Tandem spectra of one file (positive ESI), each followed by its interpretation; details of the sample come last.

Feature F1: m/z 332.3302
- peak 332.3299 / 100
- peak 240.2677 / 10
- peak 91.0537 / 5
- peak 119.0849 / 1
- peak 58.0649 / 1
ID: Main product ions: 240.2677 C16H34N+, 119.0849 C9H11+, 91.0537 C7H7+, 58.0649 C3H8N+. Tentatively Benzyl-dimethyl-tetradecylammonium, CCCCCCCCCCCCCC[N+](C)(C)Cc1ccccc1 or a related isomer (C23H42N, [M]+). Likely class: Benzene and substituted derivatives. (p = 0.67). RT 9.5 min.
Candidates for C23H42N [M]+, with the chance of each: Benzyl-dimethyl-tetradecylammonium, CCCCCCCCCCCCCC[N+](C)(C)Cc1ccccc1 0.49 | not listed 0.51

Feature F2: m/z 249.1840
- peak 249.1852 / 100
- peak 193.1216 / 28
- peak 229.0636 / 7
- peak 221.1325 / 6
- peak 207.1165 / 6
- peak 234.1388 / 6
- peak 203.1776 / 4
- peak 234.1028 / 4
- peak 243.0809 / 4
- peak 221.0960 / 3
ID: Losses from the precursor: CH2O2 to 203.1776, C4H8 to 193.1216. Main product ions: 203.1776 C15H23+, 193.1216 C12H17O2+. The ion is C16H25O2+. RT 9.5 min.

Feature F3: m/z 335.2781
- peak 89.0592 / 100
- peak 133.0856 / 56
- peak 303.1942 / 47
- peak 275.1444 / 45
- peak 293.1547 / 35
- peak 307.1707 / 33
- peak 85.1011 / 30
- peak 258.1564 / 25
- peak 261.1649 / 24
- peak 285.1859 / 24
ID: Ion formula probably C18H39O5+. RT 9.5 min.

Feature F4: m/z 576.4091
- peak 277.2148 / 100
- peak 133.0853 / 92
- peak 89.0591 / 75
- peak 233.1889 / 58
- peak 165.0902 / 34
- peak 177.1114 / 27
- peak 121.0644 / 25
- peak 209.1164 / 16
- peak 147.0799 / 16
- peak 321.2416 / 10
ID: Peaks explained: 277.2148 C18H29O2+, 233.1889 C16H25O+, 177.1114 C8H17O4+, 165.0902 C10H13O2+, 133.0853 C6H13O3+, 89.0591 C4H9O2+. [M+NH4]+ of C30H54O9; best candidate, uncertain: Anapoe-X-114, CC(C)(C)CC(C)(C)c1ccc(OCCOCCOCCOCCOCCOCCOCCOCCO)cc1. (p = 0.52). RT 9.5 min.
Candidates for C30H54O9 [M+NH4]+, with the chance of each: Anapoe-X-114, CC(C)(C)CC(C)(C)c1ccc(OCCOCCOCCOCCOCCOCCOCCOCCO)cc1 0.52 | CCCCCCCCc1ccc(OCCOCCOCCOCCOCCOCCOCCOCCO)cc1 0.11 | not listed 0.37

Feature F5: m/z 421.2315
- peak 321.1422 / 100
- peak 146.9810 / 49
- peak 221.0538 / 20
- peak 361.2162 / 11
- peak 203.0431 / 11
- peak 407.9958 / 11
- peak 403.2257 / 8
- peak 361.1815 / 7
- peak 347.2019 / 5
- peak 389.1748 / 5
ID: Ranked ion formulas (unconfirmed): C18H39NaO7P+ (53% of fragment height). The first would be C18H39O7P as [M+Na]+. Assuming C18H39NaO7P+: assigned ions: 321.1422 C12H27NaO6P+, 146.9810 C2H5NaO4P+. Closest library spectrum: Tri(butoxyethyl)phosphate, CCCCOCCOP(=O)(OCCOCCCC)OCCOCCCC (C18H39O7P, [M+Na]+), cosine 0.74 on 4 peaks; too weak to name it. RT 9.6 min.

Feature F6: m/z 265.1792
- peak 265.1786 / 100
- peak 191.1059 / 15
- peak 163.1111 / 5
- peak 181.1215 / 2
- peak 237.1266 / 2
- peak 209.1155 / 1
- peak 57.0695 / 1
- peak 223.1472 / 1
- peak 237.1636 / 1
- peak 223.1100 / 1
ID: Peaks explained: 191.1059 C12H15O2+, 163.1111 C11H15O+. Ion formula probably C16H25O3+. (p = 0.79). RT 9.6 min.

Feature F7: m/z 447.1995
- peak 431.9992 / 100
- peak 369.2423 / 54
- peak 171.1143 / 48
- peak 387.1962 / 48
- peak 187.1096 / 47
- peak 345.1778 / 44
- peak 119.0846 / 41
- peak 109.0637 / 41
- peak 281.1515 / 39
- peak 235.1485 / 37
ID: Ion formula probably C22H32NaO8+. A better scan would help confirm this. RT 9.7 min.

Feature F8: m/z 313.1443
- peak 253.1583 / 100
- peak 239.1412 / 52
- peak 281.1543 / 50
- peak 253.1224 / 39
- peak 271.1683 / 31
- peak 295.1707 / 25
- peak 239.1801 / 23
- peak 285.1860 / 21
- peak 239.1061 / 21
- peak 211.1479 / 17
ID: Losses from the precursor: C2H4O2 to 253.1224. Main product ions: 239.1412 C17H19O+, 239.1061 C16H15O2+, 211.1479 C16H19+. The ion is C19H21O4+. RT 9.8 min.

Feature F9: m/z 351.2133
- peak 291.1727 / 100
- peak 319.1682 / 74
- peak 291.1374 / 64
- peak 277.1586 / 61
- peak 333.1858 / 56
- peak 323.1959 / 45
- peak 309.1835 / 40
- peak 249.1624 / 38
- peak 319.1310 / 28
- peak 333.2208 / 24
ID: No confident match or formula. RT 9.8 min.

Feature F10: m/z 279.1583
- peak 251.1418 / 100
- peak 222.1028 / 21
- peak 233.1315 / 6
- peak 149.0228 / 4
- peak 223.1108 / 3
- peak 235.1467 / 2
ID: The ion is C16H23O4+. A better scan would help confirm this. RT 9.8 min.

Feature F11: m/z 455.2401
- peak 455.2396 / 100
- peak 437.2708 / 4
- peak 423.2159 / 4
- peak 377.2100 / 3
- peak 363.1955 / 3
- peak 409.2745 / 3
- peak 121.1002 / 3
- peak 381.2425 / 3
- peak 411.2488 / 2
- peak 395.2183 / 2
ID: Losses from the precursor: CO2 to 411.2488, C2H4O2 to 395.2183. Ion formula probably C27H35O6+. A better scan would help confirm this. RT 9.8 min.

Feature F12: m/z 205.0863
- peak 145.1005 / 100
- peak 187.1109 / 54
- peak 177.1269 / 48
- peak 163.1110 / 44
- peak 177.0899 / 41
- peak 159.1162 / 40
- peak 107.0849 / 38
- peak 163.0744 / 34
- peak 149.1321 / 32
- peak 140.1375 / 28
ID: Losses from the precursor: CO to 177.0899, C2H2O to 163.0744. The ion is C12H13O3+. A better scan would help confirm this. RT 9.9 min.

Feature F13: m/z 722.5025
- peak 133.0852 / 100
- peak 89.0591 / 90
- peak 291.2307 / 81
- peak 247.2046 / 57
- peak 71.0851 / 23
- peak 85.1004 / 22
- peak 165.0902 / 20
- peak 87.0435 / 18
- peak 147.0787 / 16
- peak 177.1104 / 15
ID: Tentatively CCCCCCCCCc1ccc(OCCOCCOCCOCCOCCOCCOCCOCCOCCOCCOCCO)cc1 or a related isomer (C37H68O12, [M+NH4]+). Likely class: Phenol ethers. (p = 0.52). RT 9.9 min.
Candidates for C37H68O12 [M+NH4]+, with the chance of each: CCCCCCCCCc1ccc(OCCOCCOCCOCCOCCOCCOCCOCCOCCOCCOCCO)cc1 0.37 | CCCCCCC(C)(C)c1ccc(OCCOCCOCCOCCOCCOCCOCCOCCOCCOCCOCCO)cc1 0.11 | CCC(C)CCC(CC)c1ccc(OCCOCCOCCOCCOCCOCCOCCOCCOCCOCCOCCO)cc1 0.06 | not listed 0.46

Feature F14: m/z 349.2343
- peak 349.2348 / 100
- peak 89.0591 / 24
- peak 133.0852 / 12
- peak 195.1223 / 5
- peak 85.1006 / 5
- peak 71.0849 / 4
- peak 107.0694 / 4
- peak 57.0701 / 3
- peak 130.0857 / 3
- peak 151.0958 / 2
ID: Assigned ions: 151.0958 C6H15O4+, 107.0694 C4H11O3+, 85.1006 C6H13+, 71.0849 C5H11+, 57.0701 C4H9+. Likely formula C19H34O4 ([M+Na]+, ion C19H34NaO4+). (p = 0.72). RT 9.9 min.

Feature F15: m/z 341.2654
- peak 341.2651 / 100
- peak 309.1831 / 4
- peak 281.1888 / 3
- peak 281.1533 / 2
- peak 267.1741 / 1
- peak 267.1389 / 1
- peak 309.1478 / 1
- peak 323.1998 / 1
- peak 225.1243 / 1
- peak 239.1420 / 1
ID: The ion is C18H38NaO4+. Another ion of the same compound would help confirm this. RT 10.0 min.

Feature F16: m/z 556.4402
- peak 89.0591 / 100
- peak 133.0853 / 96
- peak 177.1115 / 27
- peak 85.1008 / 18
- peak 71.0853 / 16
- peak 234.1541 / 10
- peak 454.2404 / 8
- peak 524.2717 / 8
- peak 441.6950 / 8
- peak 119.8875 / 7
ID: [M+NH4]+ of C28H58O9; probably Octaethylene glycol monododecyl ether, CCCCCCCCCCCCOCCOCCOCCOCCOCCOCCOCCOCCO or a near isomer. Likely class: Organooxygen compounds. (p = 0.74). RT 10.2 min.
Candidates for C28H58O9 [M+NH4]+, with the chance of each: Octaethylene glycol monododecyl ether, CCCCCCCCCCCCOCCOCCOCCOCCOCCOCCOCCOCCO 0.74 | not listed 0.26

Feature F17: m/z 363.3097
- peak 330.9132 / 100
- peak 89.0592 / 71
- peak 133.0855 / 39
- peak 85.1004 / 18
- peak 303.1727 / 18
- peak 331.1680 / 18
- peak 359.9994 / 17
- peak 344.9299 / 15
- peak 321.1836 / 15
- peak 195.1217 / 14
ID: Assigned ions: 195.1217 C8H19O5+, 85.1004 C6H13+. The ion is C20H43O5+. RT 10.3 min.

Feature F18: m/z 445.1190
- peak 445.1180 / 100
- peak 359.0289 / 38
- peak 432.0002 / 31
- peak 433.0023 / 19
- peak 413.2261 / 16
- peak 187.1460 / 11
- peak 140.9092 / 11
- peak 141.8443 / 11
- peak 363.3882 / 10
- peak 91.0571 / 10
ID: Ion formula probably C20H26KN2O5S+. A better scan would help confirm this. RT 10.3 min.

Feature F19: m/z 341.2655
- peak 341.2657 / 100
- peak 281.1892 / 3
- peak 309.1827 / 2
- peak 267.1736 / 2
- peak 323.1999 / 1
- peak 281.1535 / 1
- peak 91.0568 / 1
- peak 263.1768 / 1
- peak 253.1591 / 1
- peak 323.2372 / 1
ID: The ion is C18H38NaO4+. Another ion of the same compound would help confirm this. RT 10.3 min.

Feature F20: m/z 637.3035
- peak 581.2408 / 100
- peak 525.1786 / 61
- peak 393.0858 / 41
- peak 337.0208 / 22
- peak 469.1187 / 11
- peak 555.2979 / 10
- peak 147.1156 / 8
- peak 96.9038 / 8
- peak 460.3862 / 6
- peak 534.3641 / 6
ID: Losses from the precursor: C4H8 to 581.2408. [M+H]+ of C33H50O8P2; best candidate, uncertain: CC(C)(C)c1ccc(OP2(=O)OCC3(CO2)COP(=O)(Oc2ccc(C(C)(C)C)cc2C(C)(C)C)OC3)c(C(C)(C)C)c1. A better scan would help confirm this. (p = 0.60). RT 10.6 min.
Candidates for C33H50O8P2 [M+H]+, with the chance of each: CC(C)(C)c1ccc(OP2(=O)OCC3(CO2)COP(=O)(Oc2ccc(C(C)(C)C)cc2C(C)(C)C)OC3)c(C(C)(C)C)c1 0.60 | not listed 0.40

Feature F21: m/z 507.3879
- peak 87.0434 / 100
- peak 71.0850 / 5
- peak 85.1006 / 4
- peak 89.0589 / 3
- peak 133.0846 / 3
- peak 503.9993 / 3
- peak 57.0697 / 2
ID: Main product ions: 87.0434 C4H7O2+, 71.0850 C5H11+. Tentatively CCCCCCCCCCCCCOCCOCCOCCOCCOCCOCCOC(C)=O or a related isomer (C27H54O8, [M+H]+). Likely class: Carboxylic acids and derivatives. (p = 0.60). RT 10.7 min.
Candidates for C27H54O8 [M+H]+, with the chance of each: CCCCCCCCCCCCCOCCOCCOCCOCCOCCOCCOC(C)=O 0.60 | not listed 0.40

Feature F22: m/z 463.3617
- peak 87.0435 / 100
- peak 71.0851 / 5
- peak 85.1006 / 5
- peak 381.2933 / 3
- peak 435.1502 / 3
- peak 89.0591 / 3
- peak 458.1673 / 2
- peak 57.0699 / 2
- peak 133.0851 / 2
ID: Fragment formulas: 87.0435 C4H7O2+, 71.0851 C5H11+. Likely formula C25H50O7 ([M+H]+, ion C25H51O7+). (p = 0.84). RT 10.7 min.
Candidates for C25H50O7 [M+H]+, with the chance of each: CCCCCCCCCCCCCOCCOCCOCCOCCOCCOC(C)=O 0.45 | not listed 0.55

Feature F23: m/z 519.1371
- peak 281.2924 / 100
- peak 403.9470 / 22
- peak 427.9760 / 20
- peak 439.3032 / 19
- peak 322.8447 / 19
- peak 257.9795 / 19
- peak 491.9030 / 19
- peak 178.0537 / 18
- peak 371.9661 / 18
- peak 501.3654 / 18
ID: Reads as siloxane background ion. A better scan would help confirm this. (p = 0.93). RT 10.8 min.

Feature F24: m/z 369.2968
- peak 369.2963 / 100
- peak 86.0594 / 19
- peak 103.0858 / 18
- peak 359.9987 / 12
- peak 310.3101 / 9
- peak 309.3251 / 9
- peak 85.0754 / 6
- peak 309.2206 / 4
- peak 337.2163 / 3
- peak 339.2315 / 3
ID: Ion formula probably C20H42NaO4+. Another ion of the same compound would help confirm this. RT 10.9 min.

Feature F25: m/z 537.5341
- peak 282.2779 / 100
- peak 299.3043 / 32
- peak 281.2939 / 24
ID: Assigned ions: 299.3043 C18H39N2O+, 282.2779 C18H36NO+. [M+H]+ of C34H68N2O2; probably N-[2-(hexadecanoylamino)ethyl]hexadecanamide, CCCCCCCCCCCCCCCC(=O)NCCNC(=O)CCCCCCCCCCCCCCC or a near isomer. (p = 0.73). RT 10.9 min.
Candidates for C34H68N2O2 [M+H]+, with the chance of each: N-[2-(hexadecanoylamino)ethyl]hexadecanamide, CCCCCCCCCCCCCCCC(=O)NCCNC(=O)CCCCCCCCCCCCCCC 0.73 | 2-hexyl-N-[2-(2-hexyldecanoylamino)ethyl]decanamide, CCCCCCCCC(CCCCCC)C(=O)NCCNC(=O)C(CCCCCC)CCCCCCCC 0.04 | not listed 0.23

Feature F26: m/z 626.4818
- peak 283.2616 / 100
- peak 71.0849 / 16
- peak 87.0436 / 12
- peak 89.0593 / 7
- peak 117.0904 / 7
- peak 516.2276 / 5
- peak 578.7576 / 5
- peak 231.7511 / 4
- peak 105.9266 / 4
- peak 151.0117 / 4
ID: Likely formula C32H64O10 ([M+NH4]+, ion C32H68NO10+). Likely class: Fatty Acyls. A better scan would help confirm this. (p = 0.92). RT 11.0 min.
Candidates for C32H64O10 [M+NH4]+, with the chance of each: CCCCCCCCCCCCCCCC(=O)OCCOCCOCCOCCOCCOCCOCCOCCO 0.44 | not listed 0.56

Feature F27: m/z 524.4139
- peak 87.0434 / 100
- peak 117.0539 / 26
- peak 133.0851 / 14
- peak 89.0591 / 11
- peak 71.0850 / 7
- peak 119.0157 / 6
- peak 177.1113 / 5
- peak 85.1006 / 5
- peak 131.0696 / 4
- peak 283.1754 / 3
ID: By mass alone: 133.0851 C6H13O3+, 117.0539 C5H9O3+, 87.0434 C4H7O2+. Ranked ion formulas (unconfirmed): C27H58NO8+ (79% of fragment height). RT 11.0 min.

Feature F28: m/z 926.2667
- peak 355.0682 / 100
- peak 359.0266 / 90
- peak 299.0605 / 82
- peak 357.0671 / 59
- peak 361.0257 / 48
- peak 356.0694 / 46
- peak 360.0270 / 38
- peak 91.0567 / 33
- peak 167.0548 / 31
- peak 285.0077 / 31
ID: Reads as siloxane background ion. (p = 0.95). RT 11.0 min.

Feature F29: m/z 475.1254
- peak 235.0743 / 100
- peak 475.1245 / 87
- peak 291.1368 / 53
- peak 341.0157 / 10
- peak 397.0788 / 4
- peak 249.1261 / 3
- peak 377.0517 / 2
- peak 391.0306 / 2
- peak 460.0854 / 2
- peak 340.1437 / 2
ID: Fragment formulas: 341.0157 C18H14BrO2+, 291.1368 C20H19O2+, 235.0743 C16H11O2+. Ion formula probably C28H28BrO2+. (p = 0.53). RT 11.0 min.

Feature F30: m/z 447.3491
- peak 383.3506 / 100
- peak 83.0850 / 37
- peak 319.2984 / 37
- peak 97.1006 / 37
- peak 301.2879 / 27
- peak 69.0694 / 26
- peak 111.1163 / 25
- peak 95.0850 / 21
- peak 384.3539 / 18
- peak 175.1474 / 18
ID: By mass alone: 97.1006 C7H13+, 83.0850 C6H11+, 69.0694 C5H9+. Ranked ion formulas (unconfirmed): C25H51O4S+ (95% of fragment height). RT 11.1 min.

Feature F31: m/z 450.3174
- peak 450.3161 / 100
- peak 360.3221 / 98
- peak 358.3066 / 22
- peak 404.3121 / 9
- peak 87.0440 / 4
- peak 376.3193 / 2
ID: Ranked ion formulas (unconfirmed): C24H45NNaO5+ (66% of fragment height). RT 11.2 min.

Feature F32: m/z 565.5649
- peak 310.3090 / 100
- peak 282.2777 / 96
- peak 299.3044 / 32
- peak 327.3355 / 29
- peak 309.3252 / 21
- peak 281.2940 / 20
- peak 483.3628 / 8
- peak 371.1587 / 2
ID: Fragments: 310.3090 C20H40NO+, 282.2777 C18H36NO+. [M+H]+ of C36H72N2O2; probably N-[2-(hexadecanoylamino)ethyl]octadecanamide, CCCCCCCCCCCCCCCCCC(=O)NCCNC(=O)CCCCCCCCCCCCCCC or a near isomer. (p = 0.73). RT 11.3 min.
Candidates for C36H72N2O2 [M+H]+, with the chance of each: N-[2-(hexadecanoylamino)ethyl]octadecanamide, CCCCCCCCCCCCCCCCCC(=O)NCCNC(=O)CCCCCCCCCCCCCCC 0.73 | not listed 0.27

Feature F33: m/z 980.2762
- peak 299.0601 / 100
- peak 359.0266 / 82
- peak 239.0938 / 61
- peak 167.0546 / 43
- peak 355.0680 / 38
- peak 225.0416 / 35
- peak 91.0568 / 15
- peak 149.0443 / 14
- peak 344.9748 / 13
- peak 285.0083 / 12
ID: Reads as siloxane background ion. (p = 0.95). RT 11.3 min.

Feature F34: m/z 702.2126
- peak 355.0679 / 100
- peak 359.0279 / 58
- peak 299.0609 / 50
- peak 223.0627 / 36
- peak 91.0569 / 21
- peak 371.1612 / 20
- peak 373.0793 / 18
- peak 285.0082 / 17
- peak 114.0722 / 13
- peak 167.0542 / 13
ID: Reads as siloxane background ion. (p = 0.95). RT 11.5 min.

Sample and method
Source given for the study: environmental samples
MS platform: Q Exactive
Material: deep seawater dissolved organic matter
Setting: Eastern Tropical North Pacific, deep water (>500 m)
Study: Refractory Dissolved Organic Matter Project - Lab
